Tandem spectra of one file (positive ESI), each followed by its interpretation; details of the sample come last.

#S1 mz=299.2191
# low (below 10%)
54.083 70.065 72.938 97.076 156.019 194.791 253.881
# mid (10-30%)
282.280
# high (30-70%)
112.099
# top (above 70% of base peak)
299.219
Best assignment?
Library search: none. No formula scored well. Fragments with one fitting formula: 97.076 C5H9N2+, 70.065 C4H8N+. Observed at 353 s.

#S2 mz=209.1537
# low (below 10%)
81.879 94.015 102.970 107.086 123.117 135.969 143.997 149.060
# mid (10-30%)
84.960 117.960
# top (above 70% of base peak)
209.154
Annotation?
Reads as inorganic or metal-containing ion. This scan alone may not settle the call. Estimated probability 0.78. Observed at 342 s.

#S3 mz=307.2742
# low (below 10%)
56.972 69.012 226.255
# mid (10-30%)
71.086 [C5H11+] 99.081 [C6H11O+]
# top (above 70% of base peak)
69.045 [C3H5N2+] 307.274 [C19H35N2O+ precursor]
What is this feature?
Ion C19H35N2O+, likely [M+H]+ of C19H34N2O; structure open. This scan alone may not settle the call. Estimated probability 0.78. Observed at 343 s.
Chance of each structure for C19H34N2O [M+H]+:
- 16-imidazol-1-ylhexadecanal, O=CCCCCCCCCCCCCCCCn1ccnc1 0.18
- none of these 0.82

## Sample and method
Organism or sample type: Rattus norvegicus
Instrument: Q Exactive
Preparation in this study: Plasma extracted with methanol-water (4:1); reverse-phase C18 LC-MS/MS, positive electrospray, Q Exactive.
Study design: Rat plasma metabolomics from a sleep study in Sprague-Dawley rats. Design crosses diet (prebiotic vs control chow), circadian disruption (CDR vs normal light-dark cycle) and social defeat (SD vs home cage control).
Sample metadata: treatment: prebiotic diet; latitude and longitude as deposited: 40.10 N, 102.50 W; time: day 60; strain: Sprague-Dawley; light cycle: circadian disruption; material: blood plasma; method: C18 reverse phase, positive mode, Q Exactive; extract: methanol-water (4:1)
Dataset: ONR Primary - Rat - plasma
